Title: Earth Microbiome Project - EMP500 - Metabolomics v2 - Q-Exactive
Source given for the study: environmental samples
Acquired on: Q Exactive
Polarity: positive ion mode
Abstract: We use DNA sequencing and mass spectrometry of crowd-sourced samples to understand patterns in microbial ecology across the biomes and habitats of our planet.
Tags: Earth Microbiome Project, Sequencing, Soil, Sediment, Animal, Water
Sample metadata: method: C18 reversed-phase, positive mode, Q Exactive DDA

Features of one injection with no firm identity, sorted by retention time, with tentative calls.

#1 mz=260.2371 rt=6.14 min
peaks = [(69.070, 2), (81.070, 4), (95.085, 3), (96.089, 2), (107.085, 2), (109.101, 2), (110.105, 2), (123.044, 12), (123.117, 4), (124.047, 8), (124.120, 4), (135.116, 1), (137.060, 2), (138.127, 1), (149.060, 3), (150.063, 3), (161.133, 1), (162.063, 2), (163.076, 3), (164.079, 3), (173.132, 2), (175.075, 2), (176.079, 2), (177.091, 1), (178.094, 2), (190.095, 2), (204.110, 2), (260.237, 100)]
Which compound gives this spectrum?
Ion formula probably C18H30N+. Another ion of the same compound would help confirm this.

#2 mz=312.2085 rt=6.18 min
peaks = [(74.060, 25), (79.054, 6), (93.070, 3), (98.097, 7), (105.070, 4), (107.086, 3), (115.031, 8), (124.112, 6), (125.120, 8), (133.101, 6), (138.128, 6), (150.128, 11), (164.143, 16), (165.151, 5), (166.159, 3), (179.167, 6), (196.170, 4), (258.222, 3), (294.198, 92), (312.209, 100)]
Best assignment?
Tentative formulas, best first: C18H31ClNO+ (score 0.21, explains 100%). Neutral losses: H2O to 294.198. By mass alone: 164.143 C11H18N+, 150.128 C10H16N+, 138.128 C9H16N+, 133.101 C10H13+, 124.112 C8H14N+, 98.097 C6H12N+, 79.054 C6H7+, 74.060 C3H8NO+.

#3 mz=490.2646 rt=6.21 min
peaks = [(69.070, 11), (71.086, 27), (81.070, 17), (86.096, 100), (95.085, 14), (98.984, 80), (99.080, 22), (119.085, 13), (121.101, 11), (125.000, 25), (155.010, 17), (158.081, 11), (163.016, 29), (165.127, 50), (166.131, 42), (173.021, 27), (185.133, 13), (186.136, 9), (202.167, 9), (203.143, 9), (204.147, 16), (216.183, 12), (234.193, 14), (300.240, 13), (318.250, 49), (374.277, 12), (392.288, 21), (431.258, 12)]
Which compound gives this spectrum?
Neutral losses: H3PO4 to 392.288. By mass alone: 165.127 C11H17O+, 119.085 C9H11+, 99.080 C6H11O+, 95.085 C7H11+, 86.096 C5H12N+, 81.070 C6H9+, 71.086 C5H11+, 69.070 C5H9+.

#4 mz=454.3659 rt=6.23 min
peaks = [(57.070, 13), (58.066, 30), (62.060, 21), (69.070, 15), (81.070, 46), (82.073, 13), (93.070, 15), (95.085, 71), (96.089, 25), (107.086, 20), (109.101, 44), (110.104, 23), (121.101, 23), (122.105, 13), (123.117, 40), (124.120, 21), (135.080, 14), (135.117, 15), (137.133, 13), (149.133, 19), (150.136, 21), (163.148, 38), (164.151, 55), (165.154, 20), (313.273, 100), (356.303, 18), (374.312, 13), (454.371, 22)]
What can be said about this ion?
By mass alone: 163.148 C12H19+, 149.133 C11H17+, 137.133 C10H17+, 135.080 C9H11O+, 123.117 C9H15+, 109.101 C8H13+, 107.086 C8H11+, 95.085 C7H11+, 93.070 C7H9+, 81.070 C6H9+, 69.070 C5H9+, 62.060 C2H8NO+, 58.066 C3H8N+, 57.070 C4H9+.

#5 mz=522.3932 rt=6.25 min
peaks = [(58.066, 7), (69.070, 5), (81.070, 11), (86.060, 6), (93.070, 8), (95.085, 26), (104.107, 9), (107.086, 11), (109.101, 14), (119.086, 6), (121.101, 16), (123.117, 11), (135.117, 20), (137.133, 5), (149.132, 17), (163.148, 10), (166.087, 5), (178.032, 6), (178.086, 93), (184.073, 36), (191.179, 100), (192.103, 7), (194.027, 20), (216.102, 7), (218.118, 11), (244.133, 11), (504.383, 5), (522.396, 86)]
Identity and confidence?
Tentative formulas, best first: C27H57NO6P+ (score 0.34, explains 100%). By mass alone: 163.148 C12H19+, 149.132 C11H17+, 137.133 C10H17+, 123.117 C9H15+, 119.086 C9H11+, 109.101 C8H13+, 107.086 C8H11+, 104.107 C5H14NO+, 95.085 C7H11+, 93.070 C7H9+, 86.060 C4H8NO+, 81.070 C6H9+, 69.070 C5H9+, 58.066 C3H8N+.

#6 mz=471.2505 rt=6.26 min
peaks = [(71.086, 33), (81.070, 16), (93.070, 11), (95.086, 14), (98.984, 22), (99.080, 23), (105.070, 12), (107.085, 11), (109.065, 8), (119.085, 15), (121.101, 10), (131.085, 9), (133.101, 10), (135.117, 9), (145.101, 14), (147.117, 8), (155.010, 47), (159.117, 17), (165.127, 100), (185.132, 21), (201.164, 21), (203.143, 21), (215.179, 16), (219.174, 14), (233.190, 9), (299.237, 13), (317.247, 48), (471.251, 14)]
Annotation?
Tentative formulas, best first: C24H40O7P+ (score 0.37, explains 100%). By mass alone: 165.127 C11H17O+, 159.117 C12H15+, 147.117 C11H15+, 145.101 C11H13+, 133.101 C10H13+, 131.085 C10H11+, 119.085 C9H11+, 109.065 C7H9O+, 107.085 C8H11+, 105.070 C8H9+, 99.080 C6H11O+, 95.086 C7H11+, 93.070 C7H9+, 81.070 C6H9+, 71.086 C5H11+.

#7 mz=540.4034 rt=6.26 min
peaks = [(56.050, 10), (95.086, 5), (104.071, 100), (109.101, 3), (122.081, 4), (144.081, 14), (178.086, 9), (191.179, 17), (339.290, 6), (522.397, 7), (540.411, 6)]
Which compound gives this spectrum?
Ion formula probably C34H54NO4+. (p = 0.65).
Peaks: m/z 56.050 C3H6N+ | m/z 95.086 C7H11+ | m/z 104.071 C4H10NO2+ | m/z 144.081 C10H10N+ | m/z 178.086 C10H12NO2+ | m/z 191.179 C14H23+ | m/z 339.290 C21H39O3+ | m/z 540.411 precursor

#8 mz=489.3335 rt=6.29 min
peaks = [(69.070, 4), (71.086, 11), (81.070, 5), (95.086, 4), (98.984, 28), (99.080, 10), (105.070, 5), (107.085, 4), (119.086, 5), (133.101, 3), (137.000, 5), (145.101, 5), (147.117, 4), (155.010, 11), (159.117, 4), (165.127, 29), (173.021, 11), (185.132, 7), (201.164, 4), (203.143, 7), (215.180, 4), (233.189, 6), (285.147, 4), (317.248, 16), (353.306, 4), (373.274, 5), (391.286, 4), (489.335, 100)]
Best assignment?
Tentative formulas, best first: C26H50O6P+ (score 0.58, explains 93%). If right, neutral C26H49O6P, [M+H]+. If C26H50O6P+: fragment formulas: 373.274 C24H37O3+, 353.306 C22H41O3+, 285.147 C11H26O6P+, 233.189 C16H25O+, 215.180 C16H23+, 203.143 C14H19O+, 201.164 C15H21+, 185.132 C14H17+, 173.021 C3H10O6P+, 165.127 C11H17O+, 159.117 C12H15+, 155.010 C3H8O5P+, 147.117 C11H15+, 145.101 C11H13+, 137.000 C3H6O4P+, 133.101 C10H13+, 119.086 C9H11+, 107.085 C8H11+, 105.070 C8H9+, 99.080 C6H11O+, 98.984 H4O4P+, 95.086 C7H11+, 81.070 C6H9+, 71.086 C5H11+, 69.070 C5H9+.

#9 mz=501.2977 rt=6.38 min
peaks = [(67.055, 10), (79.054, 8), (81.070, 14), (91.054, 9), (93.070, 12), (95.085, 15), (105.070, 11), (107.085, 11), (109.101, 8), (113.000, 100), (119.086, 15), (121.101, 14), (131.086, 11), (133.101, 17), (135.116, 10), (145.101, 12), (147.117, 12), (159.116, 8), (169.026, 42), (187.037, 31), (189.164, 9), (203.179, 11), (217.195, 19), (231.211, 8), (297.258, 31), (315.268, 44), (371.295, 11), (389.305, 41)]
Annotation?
Tentative formulas, best first: C26H46O7P+ (score 0.89, explains 100%). If right, neutral C26H45O7P, [M+H]+. If C26H46O7P+: fragments: 389.305 C25H41O3+, 371.295 C25H39O2+, 315.268 C22H35O+, 297.258 C22H33+, 231.211 C17H27+, 217.195 C16H25+, 203.179 C15H23+, 189.164 C14H21+, 187.037 C4H12O6P+, 169.026 C4H10O5P+, 159.116 C12H15+, 147.117 C11H15+, 145.101 C11H13+, 133.101 C10H13+, 131.086 C10H11+, 119.086 C9H11+, 113.000 CH6O4P+, 109.101 C8H13+, 107.085 C8H11+, 105.070 C8H9+, 95.085 C7H11+, 93.070 C7H9+, 91.054 C7H7+, 81.070 C6H9+, 79.054 C6H7+, 67.055 C5H7+.

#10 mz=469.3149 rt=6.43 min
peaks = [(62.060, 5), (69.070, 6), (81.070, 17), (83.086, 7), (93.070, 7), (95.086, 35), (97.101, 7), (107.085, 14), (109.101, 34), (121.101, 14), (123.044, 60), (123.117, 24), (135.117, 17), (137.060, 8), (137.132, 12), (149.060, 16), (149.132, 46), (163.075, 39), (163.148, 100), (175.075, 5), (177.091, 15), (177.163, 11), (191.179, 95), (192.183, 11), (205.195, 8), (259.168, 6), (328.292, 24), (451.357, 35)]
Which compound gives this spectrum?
Ion formula probably C24H46NaO7+. Another ion of the same compound would help confirm this. (p = 0.70).
Peaks: m/z 69.070 C5H9+ | m/z 81.070 C6H9+ | m/z 83.086 C6H11+ | m/z 93.070 C7H9+ | m/z 95.086 C7H11+ | m/z 97.101 C7H13+ | m/z 107.085 C8H11+ | m/z 109.101 C8H13+ | m/z 123.044 C7H7O2+ | m/z 123.117 C9H15+ | m/z 137.060 C8H9O2+ | m/z 137.132 C10H17+ | m/z 149.060 C9H9O2+ | m/z 149.132 C11H17+ | m/z 163.075 C10H11O2+ | m/z 163.148 C12H19+ | m/z 175.075 C11H11O2+ | m/z 177.091 C11H13O2+ | m/z 177.163 C13H21+ | m/z 191.179 C14H23+ | m/z 205.195 C15H25+

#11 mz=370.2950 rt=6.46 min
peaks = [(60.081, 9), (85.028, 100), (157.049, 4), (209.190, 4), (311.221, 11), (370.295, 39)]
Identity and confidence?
Likely formula C21H40NO4 ([M]+, ion C21H40NO4+). Class: Fatty Acyls. (p = 0.88).
Peaks: m/z 60.081 C3H10N+ | m/z 85.028 C4H5O2+ | m/z 157.049 C7H9O4+ | m/z 209.190 C14H25O+ | m/z 311.221 C18H31O4+ | m/z 370.295 precursor

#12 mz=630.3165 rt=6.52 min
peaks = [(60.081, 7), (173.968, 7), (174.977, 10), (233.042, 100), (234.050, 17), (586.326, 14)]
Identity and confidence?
Neutral losses: CO2 to 586.326. By mass alone: 60.081 C3H10N+.

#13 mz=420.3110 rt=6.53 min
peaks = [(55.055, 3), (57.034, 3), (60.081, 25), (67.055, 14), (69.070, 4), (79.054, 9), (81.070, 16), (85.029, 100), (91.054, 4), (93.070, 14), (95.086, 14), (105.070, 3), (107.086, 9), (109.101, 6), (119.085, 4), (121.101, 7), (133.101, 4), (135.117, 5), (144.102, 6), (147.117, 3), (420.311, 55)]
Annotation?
Ion formula C25H42NO4+; adduct and structure open. (p = 1.00).
Peaks: m/z 60.081 C3H10N+ | m/z 67.055 C5H7+ | m/z 69.070 C5H9+ | m/z 79.054 C6H7+ | m/z 81.070 C6H9+ | m/z 85.029 C4H5O2+ | m/z 93.070 C7H9+ | m/z 95.086 C7H11+ | m/z 107.086 C8H11+ | m/z 109.101 C8H13+ | m/z 144.102 C7H14NO2+ | m/z 420.311 precursor

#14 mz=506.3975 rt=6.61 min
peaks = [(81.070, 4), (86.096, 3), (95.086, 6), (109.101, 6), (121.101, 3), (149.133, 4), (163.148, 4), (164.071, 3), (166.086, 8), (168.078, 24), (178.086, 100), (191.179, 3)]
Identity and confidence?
Tentative formulas, best first: C27H57NO5P+ (score 0.09, explains 94%). By mass alone: 109.101 C8H13+, 95.086 C7H11+.

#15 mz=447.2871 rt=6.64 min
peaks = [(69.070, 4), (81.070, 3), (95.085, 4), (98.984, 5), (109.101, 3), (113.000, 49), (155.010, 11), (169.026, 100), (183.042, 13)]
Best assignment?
Ion formula probably C28H40NaO3+. Another ion of the same compound would help confirm this. (p = 0.87).
Peaks: m/z 95.085 C7H11+ | m/z 169.026 C9H6NaO2+ | m/z 183.042 C10H8NaO2+

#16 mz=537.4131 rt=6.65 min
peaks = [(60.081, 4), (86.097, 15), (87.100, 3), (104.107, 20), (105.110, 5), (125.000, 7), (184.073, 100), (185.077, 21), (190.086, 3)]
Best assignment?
A weak lead: LPC O-20:1, C28H58NO6P, [M+H]+. What was isolated is the M+1 isotope of that ion. (p = 0.66)

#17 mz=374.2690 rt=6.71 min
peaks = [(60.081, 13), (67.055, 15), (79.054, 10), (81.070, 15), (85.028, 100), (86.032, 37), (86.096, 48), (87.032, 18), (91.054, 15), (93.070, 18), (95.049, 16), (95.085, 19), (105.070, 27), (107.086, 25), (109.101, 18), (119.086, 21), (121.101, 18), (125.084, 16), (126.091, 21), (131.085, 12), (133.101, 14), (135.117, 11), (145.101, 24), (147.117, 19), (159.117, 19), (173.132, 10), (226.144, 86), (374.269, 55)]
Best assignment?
Likely formula C23H35NO3 ([M+H]+, ion C23H36NO3+). (p = 0.83).
Peaks: m/z 60.081 C3H10N+ | m/z 67.055 C5H7+ | m/z 79.054 C6H7+ | m/z 81.070 C6H9+ | m/z 85.028 C4H5O2+ | m/z 86.096 C5H12N+ | m/z 91.054 C7H7+ | m/z 93.070 C7H9+ | m/z 95.049 C6H7O+ | m/z 95.085 C7H11+ | m/z 105.070 C8H9+ | m/z 107.086 C8H11+ | m/z 109.101 C8H13+ | m/z 119.086 C9H11+ | m/z 126.091 C7H12NO+ | m/z 131.085 C10H11+ | m/z 133.101 C10H13+ | m/z 145.101 C11H13+ | m/z 147.117 C11H15+ | m/z 159.117 C12H15+ | m/z 173.132 C13H17+ | m/z 226.144 C12H20NO3+ | m/z 374.269 precursor

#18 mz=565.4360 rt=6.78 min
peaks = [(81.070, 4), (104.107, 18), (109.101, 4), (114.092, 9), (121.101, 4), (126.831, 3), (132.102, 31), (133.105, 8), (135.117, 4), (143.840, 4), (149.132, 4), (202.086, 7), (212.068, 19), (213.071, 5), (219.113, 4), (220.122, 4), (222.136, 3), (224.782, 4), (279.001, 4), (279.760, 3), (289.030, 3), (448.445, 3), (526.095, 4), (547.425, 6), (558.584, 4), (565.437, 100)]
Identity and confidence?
Neutral losses: H2O to 547.425. By mass alone: 149.132 C11H17+, 132.102 C6H14NO2+, 114.092 C6H12NO+, 109.101 C8H13+, 104.107 C5H14NO+, 81.070 C6H9+. Possible markers: 104.107 (choline).

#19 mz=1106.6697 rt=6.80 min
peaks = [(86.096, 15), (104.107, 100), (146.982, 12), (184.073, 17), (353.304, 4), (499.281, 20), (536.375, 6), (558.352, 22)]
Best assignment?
By mass alone: 104.107 C5H14NO+, 86.096 C5H12N+. Possible markers: 104.107 (choline).
